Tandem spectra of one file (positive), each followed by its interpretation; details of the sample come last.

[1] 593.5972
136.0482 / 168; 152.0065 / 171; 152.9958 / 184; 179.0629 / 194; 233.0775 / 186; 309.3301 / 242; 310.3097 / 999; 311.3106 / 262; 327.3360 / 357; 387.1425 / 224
Likely formula C38H76N2O2 ([M+H]+, ion C38H77N2O2+). Some main peaks are unassigned, so the spectrum may be mixed. Retention time: 10.5 min.

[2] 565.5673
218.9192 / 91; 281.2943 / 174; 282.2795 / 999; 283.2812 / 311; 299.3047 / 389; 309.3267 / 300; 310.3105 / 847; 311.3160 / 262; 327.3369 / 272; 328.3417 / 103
Ion formula probably C36H73N2O2+. Retention time: 10.6 min.
Peak assignments: 281.2943 C18H37N2+; 282.2795 C18H36NO+; 299.3047 C18H39N2O+; 309.3267 C20H41N2+; 310.3105 C20H40NO+; 327.3369 C20H43N2O+
Possible structures for C36H72N2O2 [M+H]+ (probability): N-[2-(hexadecanoylamino)ethyl]octadecanamide, CCCCCCCCCCCCCCCCCC(=O)NCCNC(=O)CCCCCCCCCCCCCCC: 0.29; N-[4-(hexadecanoylamino)butyl]hexadecanamide, CCCCCCCCCCCCCCCC(=O)NCCCCNC(=O)CCCCCCCCCCCCCCC: 0.08; none of these: 0.63

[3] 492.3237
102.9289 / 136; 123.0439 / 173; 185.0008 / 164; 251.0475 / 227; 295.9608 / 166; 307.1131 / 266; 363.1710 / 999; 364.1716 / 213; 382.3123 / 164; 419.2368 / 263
Ion formula probably C30H42N3O3+. A better scan would help confirm this. Retention time: 8.3 min.

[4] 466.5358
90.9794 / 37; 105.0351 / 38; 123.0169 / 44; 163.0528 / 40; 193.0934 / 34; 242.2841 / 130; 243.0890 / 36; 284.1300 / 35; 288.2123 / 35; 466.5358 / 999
Ion formula probably C32H68N+. Retention time: 9.2 min.

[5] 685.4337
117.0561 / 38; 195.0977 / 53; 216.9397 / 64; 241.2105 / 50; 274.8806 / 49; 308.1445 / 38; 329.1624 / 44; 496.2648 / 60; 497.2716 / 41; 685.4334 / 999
Ion formula probably C42H63NaO4P+. Another ion of the same compound would help confirm this. Retention time: 11.1 min.

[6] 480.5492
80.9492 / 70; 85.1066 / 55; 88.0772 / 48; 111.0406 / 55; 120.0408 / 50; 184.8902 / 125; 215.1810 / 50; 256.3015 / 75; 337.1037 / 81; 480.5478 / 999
Ion formula probably C33H70N+. Retention time: 9.5 min.

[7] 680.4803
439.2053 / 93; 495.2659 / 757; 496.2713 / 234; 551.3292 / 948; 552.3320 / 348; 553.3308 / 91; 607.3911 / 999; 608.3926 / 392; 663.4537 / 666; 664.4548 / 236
Likely Tris(2,4-di-tert-butylphenyl)phosphate, CC(C)(C)c1ccc(OP(=O)(Oc2ccc(C(C)(C)C)cc2C(C)(C)C)Oc2ccc(C(C)(C)C)cc2C(C)(C)C)c(C(C)(C)C)c1 (C42H63O4P, [M+NH4]+). Likely class: Organic phosphoric acids and derivatives. Retention time: 11.1 min.
Peak assignments: 439.2053 C26H32O4P+; 495.2659 C30H40O4P+; 551.3292 C34H48O4P+; 607.3911 C38H56O4P+ (loss of C4H11N); 663.4537 C42H64O4P+ (loss of NH3)
Possible structures for C42H63O4P [M+NH4]+ (probability): Tris(2,4-di-tert-butylphenyl)phosphate, CC(C)(C)c1ccc(OP(=O)(Oc2ccc(C(C)(C)C)cc2C(C)(C)C)Oc2ccc(C(C)(C)C)cc2C(C)(C)C)c(C(C)(C)C)c1: 0.82; none of these: 0.18

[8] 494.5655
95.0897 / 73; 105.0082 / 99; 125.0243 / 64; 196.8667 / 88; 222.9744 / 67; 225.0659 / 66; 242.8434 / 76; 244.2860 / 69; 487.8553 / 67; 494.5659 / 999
Ion formula probably C34H72N+. Retention time: 10.3 min.

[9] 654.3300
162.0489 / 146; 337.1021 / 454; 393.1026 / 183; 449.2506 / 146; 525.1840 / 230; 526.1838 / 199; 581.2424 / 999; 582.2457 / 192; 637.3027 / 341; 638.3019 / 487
Ion formula probably C33H54NO8P2+. The call may need more than this one scan. Retention time: 8.0 min.
Peak assignments: 393.1026 C19H23O5P2+; 525.1840 C25H35O8P2+; 581.2424 C29H43O8P2+ (loss of C4H11N); 637.3027 C33H51O8P2+ (loss of NH3); 638.3019 C32H50NO8P2+ (loss of CH4)

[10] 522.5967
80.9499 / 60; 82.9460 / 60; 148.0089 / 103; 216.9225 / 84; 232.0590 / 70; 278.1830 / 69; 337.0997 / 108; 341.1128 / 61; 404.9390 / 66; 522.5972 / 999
Ion formula probably C36H76N+. Retention time: 10.5 min.

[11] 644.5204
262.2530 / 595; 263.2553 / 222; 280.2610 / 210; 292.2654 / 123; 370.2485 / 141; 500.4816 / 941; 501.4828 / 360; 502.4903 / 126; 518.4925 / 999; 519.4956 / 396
No annotation. Retention time: 7.4 min.

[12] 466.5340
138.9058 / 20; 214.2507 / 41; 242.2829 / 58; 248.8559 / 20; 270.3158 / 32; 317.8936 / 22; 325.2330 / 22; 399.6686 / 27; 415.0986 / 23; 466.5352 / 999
Ion formula C32H68N+; adduct and structure open. Retention time: 9.2 min.

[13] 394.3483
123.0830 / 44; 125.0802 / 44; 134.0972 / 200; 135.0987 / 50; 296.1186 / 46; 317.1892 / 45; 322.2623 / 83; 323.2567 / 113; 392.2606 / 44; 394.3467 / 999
Ion formula probably C28H44N+. A better scan would help confirm this. Retention time: 9.8 min.

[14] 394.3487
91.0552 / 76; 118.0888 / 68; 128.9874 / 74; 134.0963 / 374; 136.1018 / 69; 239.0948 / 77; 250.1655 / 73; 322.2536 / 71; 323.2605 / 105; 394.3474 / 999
Ion formula probably C28H44N+. A better scan would help confirm this. Retention time: 9.8 min.

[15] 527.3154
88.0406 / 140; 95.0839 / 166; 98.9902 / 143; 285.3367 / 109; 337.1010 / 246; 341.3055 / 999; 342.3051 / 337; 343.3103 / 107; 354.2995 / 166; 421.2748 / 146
By mass alone: 88.0406 C3H6NO2+. Retention time: 7.2 min.

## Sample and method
Sample origin: Porites
Instrument: maXis
Study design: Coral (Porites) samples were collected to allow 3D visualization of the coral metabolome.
Run details: material: coral tissue
Data set: 3D Coral Metabolomics
